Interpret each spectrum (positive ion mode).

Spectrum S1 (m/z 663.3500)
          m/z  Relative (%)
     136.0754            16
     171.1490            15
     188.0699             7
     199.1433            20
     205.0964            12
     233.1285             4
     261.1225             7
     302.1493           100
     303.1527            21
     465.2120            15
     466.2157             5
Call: Likely Tynorphin, CC(C)C(N)C(=O)NC(C(=O)NC(Cc1ccc(O)cc1)C(=O)N1CCCC1C(=O)NC(Cc1c[nH]c2ccccc12)C(=O)O)C(C)C or a close isomer (C35H46N6O7, [M+H]+). (p = 0.75). Retention 4.7 min.
Assigned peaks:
136.0754: C8H10NO+
171.1490: C9H19N2O+
188.0699: C11H10NO2+
199.1433: C10H19N2O2+
205.0964: C11H13N2O2+
233.1285: C13H17N2O2+
261.1225: C14H17N2O3+
302.1493: C16H20N3O3+
465.2120: C25H29N4O5+
Structure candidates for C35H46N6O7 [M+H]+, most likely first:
Tynorphin, CC(C)C(N)C(=O)NC(C(=O)NC(Cc1ccc(O)cc1)C(=O)N1CCCC1C(=O)NC(Cc1c[nH]c2ccccc12)C(=O)O)C(C)C: 75%
not listed: 25%

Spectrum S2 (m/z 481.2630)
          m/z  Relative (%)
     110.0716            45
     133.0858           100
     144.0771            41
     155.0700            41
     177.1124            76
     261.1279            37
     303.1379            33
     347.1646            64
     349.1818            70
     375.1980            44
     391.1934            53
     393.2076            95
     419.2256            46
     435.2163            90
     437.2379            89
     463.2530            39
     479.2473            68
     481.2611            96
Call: Ion formula probably C20H42NaO11+. (p = 0.65). Retention 4.7 min.
Assigned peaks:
133.0858: C6H13O3+
155.0700: C8H11O3+
177.1124: C8H17O4+
349.1818: C14H30NaO8+
375.1980: C16H32NaO8+
393.2076: C16H34NaO9+ (C4H8O2 lost)
463.2530: C20H40NaO10+ (H2O lost)
481.2611: C20H42NaO11+ (precursor)
Structure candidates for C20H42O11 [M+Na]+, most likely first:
decaethylene glycol, OCCOCCOCCOCCOCCOCCOCCOCCOCCOCCO: 35%
not listed: 65%

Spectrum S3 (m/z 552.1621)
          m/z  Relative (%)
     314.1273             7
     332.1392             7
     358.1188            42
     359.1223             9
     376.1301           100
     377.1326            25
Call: Ion formula probably C24H27FN3O11+. (p = 0.53). Retention 4.7 min.
Assigned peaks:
376.1301: C18H19FN3O5+

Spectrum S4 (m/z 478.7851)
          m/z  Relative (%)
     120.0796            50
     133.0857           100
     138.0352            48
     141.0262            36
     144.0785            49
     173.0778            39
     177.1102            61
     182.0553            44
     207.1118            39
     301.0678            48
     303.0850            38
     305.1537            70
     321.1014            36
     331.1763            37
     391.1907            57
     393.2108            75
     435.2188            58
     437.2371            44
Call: Low-mass fragments fit 133.0857 C6H13O3+, 120.0796 C8H10N+. Retention 4.8 min.

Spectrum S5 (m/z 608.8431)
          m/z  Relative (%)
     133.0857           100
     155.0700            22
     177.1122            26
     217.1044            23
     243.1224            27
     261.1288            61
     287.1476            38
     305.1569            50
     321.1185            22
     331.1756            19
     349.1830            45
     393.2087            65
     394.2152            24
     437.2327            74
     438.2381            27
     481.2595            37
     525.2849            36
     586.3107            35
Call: Low-mass fragments fit 155.0700 C8H11O3+, 133.0857 C6H13O3+. Retention 4.8 min.

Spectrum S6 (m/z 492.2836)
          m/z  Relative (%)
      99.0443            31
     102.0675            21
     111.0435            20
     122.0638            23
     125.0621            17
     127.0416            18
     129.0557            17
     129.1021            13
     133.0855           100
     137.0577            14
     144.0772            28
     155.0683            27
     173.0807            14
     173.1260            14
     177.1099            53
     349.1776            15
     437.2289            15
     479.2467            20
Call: Low-mass fragments fit 129.1021 C6H13N2O+, 99.0443 C5H7O2+. Retention 4.8 min.

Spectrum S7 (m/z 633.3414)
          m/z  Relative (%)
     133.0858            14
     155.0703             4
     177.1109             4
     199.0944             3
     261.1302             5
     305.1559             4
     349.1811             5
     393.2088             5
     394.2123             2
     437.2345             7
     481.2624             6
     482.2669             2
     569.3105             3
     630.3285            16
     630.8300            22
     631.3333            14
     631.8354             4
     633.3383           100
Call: Low-mass fragments fit 155.0703 C8H11O3+, 133.0858 C6H13O3+. Retention 4.8 min.

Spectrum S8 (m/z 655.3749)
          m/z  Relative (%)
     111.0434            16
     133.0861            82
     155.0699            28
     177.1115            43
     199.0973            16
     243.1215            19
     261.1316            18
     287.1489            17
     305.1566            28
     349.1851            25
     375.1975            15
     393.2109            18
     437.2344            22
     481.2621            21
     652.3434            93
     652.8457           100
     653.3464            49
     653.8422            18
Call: Low-mass fragments fit 133.0861 C6H13O3+. Retention 4.9 min.

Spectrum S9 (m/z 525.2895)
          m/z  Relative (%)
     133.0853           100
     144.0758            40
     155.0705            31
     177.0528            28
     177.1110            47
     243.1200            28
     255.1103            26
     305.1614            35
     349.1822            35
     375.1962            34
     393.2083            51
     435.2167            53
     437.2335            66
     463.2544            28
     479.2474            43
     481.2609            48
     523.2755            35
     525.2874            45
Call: [M+Na]+ of C22H46O12, probably undecaethylene glycol, OCCOCCOCCOCCOCCOCCOCCOCCOCCOCCOCCO. (p = 0.82). Retention 4.9 min.
Assigned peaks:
133.0853: C6H13O3+ (piece *CCOCCOCCO)
155.0705: C8H11O3+
177.1110: C8H17O4+ (piece *CCOCCOCCOCCO)
243.1200: C10H20NaO5+
349.1822: C14H30NaO8+
375.1962: C16H32NaO8+
393.2083: C16H34NaO9+
435.2167: C18H36NaO10+ (C4H10O2 lost)
437.2335: C18H38NaO10+ (C4H8O2 lost)
479.2474: C20H40NaO11+ (C2H6O lost)
525.2874: C22H46NaO12+ (precursor)
Structure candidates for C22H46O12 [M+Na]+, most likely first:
undecaethylene glycol, OCCOCCOCCOCCOCCOCCOCCOCCOCCOCCOCCO: 82%
not listed: 18%

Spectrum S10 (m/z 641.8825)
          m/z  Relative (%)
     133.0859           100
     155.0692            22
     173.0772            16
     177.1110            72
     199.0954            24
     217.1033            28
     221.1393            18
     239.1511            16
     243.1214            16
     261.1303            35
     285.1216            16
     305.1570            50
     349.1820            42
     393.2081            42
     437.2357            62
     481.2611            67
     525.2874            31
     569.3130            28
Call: Low-mass fragments fit 133.0859 C6H13O3+. Retention 4.9 min.

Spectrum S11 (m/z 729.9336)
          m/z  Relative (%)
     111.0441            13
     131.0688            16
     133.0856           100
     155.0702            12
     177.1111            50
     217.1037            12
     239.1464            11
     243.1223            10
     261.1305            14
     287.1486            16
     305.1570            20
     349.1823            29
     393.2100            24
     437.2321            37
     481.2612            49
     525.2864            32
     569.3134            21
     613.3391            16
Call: Low-mass fragments fit 155.0702 C8H11O3+, 111.0441 C6H7O2+. Retention 5.1 min.

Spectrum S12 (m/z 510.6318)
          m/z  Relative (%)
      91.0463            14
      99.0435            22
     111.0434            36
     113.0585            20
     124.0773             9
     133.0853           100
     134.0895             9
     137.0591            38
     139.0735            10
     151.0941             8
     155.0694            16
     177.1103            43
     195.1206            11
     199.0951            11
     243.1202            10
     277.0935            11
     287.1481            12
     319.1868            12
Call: No confident match or formula. Retention 5.2 min.

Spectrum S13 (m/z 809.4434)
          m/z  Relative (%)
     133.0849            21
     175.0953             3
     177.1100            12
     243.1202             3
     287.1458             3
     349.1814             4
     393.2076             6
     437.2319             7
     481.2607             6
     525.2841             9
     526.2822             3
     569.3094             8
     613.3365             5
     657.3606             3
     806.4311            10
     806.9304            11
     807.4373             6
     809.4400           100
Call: Unknown. Retention 5.2 min.

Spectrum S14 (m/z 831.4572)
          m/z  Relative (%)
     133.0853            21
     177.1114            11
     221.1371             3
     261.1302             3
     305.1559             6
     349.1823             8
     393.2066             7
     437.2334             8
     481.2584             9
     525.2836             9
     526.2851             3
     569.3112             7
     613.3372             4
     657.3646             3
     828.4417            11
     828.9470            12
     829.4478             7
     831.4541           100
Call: Not annotated. Retention 5.3 min.

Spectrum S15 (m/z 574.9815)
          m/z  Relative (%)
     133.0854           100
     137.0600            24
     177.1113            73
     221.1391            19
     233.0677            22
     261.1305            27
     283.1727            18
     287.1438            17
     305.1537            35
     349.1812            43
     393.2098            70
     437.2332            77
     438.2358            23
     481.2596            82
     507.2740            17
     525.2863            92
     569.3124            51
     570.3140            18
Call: Low-mass fragments fit 137.0600 C8H9O2+. Retention 5.3 min.

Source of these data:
Organisms in the study include: Homo sapiens, Rattus norvegicus
MS platform: maXis
Preparation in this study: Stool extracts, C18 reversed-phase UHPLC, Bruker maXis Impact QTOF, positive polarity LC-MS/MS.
Sample metadata: material: stool; method: C18 RP-UHPLC, positive mode, Bruker maXis Impact
Project: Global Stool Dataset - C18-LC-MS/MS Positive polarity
